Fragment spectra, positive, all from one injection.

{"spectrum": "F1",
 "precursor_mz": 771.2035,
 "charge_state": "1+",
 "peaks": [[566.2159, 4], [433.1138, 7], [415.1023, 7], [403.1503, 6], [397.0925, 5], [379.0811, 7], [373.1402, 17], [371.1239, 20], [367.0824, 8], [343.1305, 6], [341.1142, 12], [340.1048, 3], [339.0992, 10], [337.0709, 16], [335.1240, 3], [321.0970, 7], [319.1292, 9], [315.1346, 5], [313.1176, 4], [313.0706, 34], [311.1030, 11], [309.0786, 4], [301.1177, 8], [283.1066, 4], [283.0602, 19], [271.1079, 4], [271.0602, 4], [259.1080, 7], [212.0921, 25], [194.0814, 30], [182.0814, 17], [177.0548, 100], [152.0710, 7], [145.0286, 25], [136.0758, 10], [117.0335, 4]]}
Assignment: By mass alone: 152.0710 C8H10NO2+, 136.0758 C8H10NO+. tR 2.7 min.

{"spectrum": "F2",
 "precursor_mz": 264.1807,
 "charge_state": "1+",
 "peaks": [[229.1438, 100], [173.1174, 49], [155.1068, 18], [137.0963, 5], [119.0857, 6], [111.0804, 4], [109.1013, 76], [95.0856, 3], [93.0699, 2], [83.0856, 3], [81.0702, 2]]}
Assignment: Losses from the precursor: H2O + NH3 to 229.1438, C3H9NO2 to 173.1174. A weak lead: MG 9:1;O, C12H22O5, [M+NH4]+. tR 2.7 min.

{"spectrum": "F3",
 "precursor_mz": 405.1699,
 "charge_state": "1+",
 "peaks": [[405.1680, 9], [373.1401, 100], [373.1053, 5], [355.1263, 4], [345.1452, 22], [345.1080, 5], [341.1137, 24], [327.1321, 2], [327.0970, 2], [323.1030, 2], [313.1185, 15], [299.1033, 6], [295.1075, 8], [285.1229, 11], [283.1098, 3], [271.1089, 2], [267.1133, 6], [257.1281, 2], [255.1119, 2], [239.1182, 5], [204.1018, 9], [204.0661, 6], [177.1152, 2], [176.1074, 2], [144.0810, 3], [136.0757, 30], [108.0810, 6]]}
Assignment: By mass alone: 136.0757 C8H10NO+, 108.0810 C7H10N+. Possible markers: 136.0757 (tyrosine immonium). tR 2.7 min.

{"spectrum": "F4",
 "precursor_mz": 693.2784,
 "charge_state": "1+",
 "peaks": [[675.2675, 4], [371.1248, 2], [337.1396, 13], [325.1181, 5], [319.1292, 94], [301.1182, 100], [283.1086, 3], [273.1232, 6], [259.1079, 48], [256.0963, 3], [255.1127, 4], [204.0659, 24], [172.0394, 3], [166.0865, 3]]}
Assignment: Ion C35H41N4O11+, likely [M+H]+ of C35H40N4O11; structure open. tR 2.8 min.

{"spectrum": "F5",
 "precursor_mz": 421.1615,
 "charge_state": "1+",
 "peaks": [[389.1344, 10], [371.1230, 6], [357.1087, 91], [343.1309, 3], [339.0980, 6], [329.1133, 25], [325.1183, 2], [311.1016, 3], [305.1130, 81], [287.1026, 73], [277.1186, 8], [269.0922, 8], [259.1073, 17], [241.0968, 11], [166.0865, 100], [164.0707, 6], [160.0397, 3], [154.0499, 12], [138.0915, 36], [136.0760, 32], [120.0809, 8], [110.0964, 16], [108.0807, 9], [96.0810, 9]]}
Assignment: Losses from the precursor: C6H10O5 to 259.1073, C6H12O6 to 241.0968. Ion C20H25N2O8+, likely [M+H]+ of C20H24N2O8; structure open. tR 2.8 min.

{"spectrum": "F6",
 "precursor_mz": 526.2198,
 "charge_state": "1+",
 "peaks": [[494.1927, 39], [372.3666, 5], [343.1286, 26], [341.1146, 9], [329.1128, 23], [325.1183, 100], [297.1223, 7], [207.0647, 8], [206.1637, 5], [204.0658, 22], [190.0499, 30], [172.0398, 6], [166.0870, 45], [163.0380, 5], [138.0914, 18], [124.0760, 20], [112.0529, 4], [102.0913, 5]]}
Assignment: Losses from the precursor: CH4O to 494.1927. Ion C27H32N3O8+, likely [M+H]+ of C27H31N3O8; structure open. Likely class: Tetrapyrroles and derivatives. tR 2.8 min.

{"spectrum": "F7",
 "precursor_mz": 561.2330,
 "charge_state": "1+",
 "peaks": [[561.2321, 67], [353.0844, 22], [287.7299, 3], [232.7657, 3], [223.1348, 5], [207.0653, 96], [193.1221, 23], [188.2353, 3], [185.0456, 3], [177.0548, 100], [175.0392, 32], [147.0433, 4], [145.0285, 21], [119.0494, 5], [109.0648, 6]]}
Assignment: Ion C27H38NaO11+, likely [M+Na]+ of C27H38O11; structure open. This scan alone may not settle the call. tR 2.8 min.

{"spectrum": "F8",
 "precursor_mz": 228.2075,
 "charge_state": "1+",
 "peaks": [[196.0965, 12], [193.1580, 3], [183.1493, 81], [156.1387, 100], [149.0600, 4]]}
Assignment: Losses from the precursor: C2H7N to 183.1493. Best ion formula, uncertain: C12H26N3O+. tR 2.9 min.

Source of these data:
Organism: Cucumis melo (melon)
Instrument: Q Exactive
Treatment: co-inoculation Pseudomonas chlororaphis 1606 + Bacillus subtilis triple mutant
Time: 5 days
Material: leaves
Project: bacterized leaves
Tags: Leaves changes after bacterization
